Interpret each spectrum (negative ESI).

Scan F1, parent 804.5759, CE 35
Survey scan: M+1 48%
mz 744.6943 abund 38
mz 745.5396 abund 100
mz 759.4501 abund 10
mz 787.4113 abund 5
A weak lead: PC 33:1, C41H80NO8P, [M+CH3COO]-. (p = 0.65). tR 99.2 min.
Fragment ions: 745.5396 C41H78O9P- (loss of C2H5NO)

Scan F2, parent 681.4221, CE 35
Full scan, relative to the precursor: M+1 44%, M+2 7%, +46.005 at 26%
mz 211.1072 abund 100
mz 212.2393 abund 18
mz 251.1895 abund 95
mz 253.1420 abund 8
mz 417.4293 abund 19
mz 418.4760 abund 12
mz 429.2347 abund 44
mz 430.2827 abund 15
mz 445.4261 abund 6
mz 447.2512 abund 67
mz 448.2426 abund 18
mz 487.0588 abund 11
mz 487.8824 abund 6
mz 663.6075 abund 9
Ion formula probably C37H61O11-. A better scan would help confirm this. Much of the strong signal is not assigned to this ion. tR 99.4 min.

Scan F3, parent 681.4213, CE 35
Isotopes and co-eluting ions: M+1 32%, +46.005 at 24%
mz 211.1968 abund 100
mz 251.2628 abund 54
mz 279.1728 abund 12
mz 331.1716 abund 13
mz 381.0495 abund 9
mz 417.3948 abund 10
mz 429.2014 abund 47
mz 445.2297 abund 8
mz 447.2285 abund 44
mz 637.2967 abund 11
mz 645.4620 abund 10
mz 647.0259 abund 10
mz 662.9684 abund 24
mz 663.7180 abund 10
Ion formula probably C37H61O11-. A better scan would help confirm this. Much of the strong signal is not assigned to this ion. tR 99.0 min.

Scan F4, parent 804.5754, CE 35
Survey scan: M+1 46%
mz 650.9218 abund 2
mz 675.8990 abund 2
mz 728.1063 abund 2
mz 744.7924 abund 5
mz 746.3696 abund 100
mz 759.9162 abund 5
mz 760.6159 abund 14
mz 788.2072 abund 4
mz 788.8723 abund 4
Ion formula probably C43H83NO10P-. Much of the strong signal is not assigned to this ion. tR 98.9 min.

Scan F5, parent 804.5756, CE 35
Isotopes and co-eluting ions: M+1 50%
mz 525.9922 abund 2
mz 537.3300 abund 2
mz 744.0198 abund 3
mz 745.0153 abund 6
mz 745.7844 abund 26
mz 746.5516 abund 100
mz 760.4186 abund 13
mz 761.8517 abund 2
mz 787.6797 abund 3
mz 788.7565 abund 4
Ion formula probably C43H83NO10P-. tR 98.9 min.

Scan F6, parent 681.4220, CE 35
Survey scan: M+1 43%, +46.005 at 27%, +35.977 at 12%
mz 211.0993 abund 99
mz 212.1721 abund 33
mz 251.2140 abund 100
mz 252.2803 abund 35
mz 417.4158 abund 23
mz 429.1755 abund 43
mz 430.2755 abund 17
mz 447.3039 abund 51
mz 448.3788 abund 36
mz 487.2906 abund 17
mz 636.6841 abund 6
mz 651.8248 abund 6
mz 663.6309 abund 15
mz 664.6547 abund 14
Ion formula probably C37H61O11-. A better scan would help confirm this. tR 99.2 min.

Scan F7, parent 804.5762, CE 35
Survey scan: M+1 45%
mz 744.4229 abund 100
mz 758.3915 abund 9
Ion formula probably C43H83NO10P-. Much of the strong signal is not assigned to this ion. tR 99.3 min.

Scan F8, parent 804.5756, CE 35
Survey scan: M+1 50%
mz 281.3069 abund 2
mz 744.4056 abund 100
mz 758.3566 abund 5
Ion formula probably C43H83NO10P-. Much of the strong signal is not assigned to this ion. tR 98.9 min.

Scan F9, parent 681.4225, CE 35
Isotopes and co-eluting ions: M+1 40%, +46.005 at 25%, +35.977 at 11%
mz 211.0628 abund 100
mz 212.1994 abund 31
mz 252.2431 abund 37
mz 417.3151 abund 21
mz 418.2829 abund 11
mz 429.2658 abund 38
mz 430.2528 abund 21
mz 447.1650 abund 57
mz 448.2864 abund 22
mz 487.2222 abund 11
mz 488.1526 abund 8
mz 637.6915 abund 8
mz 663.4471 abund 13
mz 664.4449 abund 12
Ion formula probably C37H61O11-. A better scan would help confirm this. Much of the strong signal is not assigned to this ion. tR 99.3 min.

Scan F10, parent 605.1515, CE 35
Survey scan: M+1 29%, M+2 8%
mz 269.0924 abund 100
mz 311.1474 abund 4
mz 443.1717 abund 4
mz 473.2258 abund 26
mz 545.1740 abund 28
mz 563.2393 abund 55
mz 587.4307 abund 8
Ion formula probably C28H29O15-. A better scan would help confirm this. Much of the strong signal is not assigned to this ion. tR 99.7 min.

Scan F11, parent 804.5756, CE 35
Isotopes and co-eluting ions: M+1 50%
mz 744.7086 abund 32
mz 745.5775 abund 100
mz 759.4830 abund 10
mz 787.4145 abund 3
Composition C43H83NO10P-; not identified further. Class: Glycerophospholipids. (p = 0.97). tR 98.9 min.
Fragment ions: 745.5775 C42H82O8P- (loss of CHNO2)

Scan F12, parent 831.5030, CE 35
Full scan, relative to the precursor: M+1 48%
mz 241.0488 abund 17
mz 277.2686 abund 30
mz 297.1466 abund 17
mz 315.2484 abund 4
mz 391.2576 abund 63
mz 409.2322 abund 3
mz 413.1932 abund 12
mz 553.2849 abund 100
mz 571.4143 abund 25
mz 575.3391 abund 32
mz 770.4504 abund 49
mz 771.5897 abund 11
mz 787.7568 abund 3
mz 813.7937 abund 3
Ion formula probably C43H76O13P-. tR 98.9 min.

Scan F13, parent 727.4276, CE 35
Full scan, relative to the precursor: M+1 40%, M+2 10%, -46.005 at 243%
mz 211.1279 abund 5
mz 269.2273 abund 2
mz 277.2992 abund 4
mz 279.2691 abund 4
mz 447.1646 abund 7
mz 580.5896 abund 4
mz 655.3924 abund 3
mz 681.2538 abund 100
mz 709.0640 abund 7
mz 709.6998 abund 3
Ion formula probably C38H63O13-. This ion alone may not settle the call. Much of the strong signal is not assigned to this ion. tR 99.6 min.

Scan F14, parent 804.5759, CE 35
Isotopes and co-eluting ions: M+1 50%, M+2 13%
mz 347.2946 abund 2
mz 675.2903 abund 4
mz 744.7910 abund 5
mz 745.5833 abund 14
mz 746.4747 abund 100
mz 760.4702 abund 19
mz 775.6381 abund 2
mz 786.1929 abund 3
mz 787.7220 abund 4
Ion formula probably C43H83NO10P-. Much of the strong signal is not assigned to this ion. tR 98.8 min.

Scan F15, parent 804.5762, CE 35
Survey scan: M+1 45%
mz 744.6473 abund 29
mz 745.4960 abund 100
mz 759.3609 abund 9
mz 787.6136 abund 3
Composition C43H83NO10P-; not identified further. A better scan would help confirm this. tR 99.3 min.

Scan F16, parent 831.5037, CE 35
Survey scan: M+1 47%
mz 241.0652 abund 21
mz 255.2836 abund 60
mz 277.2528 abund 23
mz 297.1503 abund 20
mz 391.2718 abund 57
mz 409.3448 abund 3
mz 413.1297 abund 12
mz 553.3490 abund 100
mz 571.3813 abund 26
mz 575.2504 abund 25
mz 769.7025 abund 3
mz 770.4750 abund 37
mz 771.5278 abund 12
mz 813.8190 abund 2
Ion formula probably C43H76O13P-. A better scan would help confirm this. (p = 0.71). tR 98.9 min.
Fragment ions: 770.4750 C41H71O11P-•; 553.3490 C27H54O9P-; 391.2718 C20H39O7-; 297.1503 C19H21O3-; 277.2528 C19H33O-

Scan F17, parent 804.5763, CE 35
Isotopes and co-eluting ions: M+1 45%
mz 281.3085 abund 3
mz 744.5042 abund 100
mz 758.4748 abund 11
Ion formula probably C43H83NO10P-. Much of the strong signal is not assigned to this ion. tR 99.4 min.

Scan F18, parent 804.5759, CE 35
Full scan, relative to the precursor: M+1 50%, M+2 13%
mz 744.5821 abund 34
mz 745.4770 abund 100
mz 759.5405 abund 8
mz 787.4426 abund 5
Ion formula probably C43H83NO10P-. Much of the strong signal is not assigned to this ion. tR 98.8 min.

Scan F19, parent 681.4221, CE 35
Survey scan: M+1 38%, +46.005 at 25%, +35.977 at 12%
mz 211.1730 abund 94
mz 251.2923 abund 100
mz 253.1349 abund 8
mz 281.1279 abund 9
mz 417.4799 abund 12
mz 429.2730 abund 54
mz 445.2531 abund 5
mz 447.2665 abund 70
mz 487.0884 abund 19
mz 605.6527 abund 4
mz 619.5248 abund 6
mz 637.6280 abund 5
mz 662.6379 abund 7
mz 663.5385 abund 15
Ion formula probably C37H61O11-. A better scan would help confirm this. Much of the strong signal is not assigned to this ion. tR 99.1 min.

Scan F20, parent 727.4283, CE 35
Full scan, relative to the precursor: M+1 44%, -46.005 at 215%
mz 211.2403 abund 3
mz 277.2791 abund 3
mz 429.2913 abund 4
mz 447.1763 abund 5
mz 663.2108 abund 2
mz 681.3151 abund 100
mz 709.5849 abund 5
Ion formula probably C38H63O13-. This ion alone may not settle the call. Much of the strong signal is not assigned to this ion. tR 99.6 min.

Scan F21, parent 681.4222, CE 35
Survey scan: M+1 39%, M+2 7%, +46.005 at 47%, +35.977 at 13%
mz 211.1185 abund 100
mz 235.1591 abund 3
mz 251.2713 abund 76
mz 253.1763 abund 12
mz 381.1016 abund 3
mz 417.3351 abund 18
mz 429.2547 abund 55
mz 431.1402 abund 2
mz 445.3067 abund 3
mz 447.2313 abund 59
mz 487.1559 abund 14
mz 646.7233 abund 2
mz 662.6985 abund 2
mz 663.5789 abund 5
Ion formula probably C37H61O11-. A better scan would help confirm this. Much of the strong signal is not assigned to this ion. tR 99.6 min.

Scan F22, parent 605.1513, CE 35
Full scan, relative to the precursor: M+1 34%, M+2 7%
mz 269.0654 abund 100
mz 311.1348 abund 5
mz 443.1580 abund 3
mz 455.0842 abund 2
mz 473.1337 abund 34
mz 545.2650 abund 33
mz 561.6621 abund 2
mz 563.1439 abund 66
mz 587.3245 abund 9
Ion formula probably C28H29O15-. A better scan would help confirm this. tR 99.0 min.

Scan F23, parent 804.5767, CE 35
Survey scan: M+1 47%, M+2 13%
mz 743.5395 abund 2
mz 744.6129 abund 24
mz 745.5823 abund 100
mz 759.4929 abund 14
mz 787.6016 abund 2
Ion formula probably C43H83NO10P-. tR 99.5 min.

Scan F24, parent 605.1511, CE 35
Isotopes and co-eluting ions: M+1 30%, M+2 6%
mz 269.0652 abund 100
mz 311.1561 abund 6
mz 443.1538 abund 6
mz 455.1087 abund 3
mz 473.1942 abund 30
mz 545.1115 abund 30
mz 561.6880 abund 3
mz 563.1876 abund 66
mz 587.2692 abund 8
Ion formula probably C28H29O15-. A better scan would help confirm this. Much of the strong signal is not assigned to this ion. tR 99.1 min.

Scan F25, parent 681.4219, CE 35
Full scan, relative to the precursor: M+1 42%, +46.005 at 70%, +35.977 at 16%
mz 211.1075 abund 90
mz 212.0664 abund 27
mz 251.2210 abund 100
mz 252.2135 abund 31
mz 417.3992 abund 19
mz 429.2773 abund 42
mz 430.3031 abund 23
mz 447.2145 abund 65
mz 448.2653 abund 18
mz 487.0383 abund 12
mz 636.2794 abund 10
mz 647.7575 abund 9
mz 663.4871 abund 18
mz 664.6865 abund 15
Ion formula probably C37H61O11-. A better scan would help confirm this. Much of the strong signal is not assigned to this ion. tR 99.8 min.

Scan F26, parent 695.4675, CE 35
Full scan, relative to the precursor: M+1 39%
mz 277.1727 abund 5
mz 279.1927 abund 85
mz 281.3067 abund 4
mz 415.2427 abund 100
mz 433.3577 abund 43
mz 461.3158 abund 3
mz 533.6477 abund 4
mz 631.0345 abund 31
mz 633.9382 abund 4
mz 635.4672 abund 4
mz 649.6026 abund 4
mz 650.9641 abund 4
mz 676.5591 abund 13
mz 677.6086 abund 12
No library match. Tentative formulas, best first: C38H69N2O5P2- (score 0.12, explains 52%). tR 98.8 min.

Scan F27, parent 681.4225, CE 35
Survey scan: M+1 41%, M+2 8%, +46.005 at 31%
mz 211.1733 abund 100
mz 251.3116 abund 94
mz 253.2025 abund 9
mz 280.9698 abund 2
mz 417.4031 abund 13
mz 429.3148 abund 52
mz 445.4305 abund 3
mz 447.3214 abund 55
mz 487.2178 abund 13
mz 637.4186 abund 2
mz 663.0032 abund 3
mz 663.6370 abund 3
Ion formula probably C37H61O11-. A better scan would help confirm this. Much of the strong signal is not assigned to this ion. tR 99.5 min.

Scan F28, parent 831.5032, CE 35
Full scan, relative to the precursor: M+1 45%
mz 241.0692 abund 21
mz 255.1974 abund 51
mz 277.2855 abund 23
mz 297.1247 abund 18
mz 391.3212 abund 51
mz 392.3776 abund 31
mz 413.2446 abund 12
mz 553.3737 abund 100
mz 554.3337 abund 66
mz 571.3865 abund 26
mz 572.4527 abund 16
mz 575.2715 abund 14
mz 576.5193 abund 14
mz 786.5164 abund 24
Ion formula probably C43H76O13P-. A better scan would help confirm this. (p = 0.71). tR 99.1 min.
Fragment ions: 571.3865 C31H55O9-; 553.3737 C31H53O8-; 413.2446 C22H38O5P-; 391.3212 C25H43O3-; 255.1974 C15H27O3-

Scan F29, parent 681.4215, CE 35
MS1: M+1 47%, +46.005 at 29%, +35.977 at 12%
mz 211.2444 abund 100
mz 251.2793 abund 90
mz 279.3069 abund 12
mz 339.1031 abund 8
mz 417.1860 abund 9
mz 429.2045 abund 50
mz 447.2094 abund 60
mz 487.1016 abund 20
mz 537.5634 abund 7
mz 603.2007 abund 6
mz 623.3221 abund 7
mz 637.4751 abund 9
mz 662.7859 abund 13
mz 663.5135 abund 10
Ion formula probably C37H61O11-. A better scan would help confirm this. Much of the strong signal is not assigned to this ion. tR 99.1 min.

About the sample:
Listed for the study as a whole: Petroselinum crispum, blank sample
Instrument: LTQ-FT (Thermo Fisher Scientific)
Sample metadata: treatment: greenhouse grown, 34S labeled; cultivar: Paramount; tissue: shoot
Dataset: LC-MS analysis of parsley
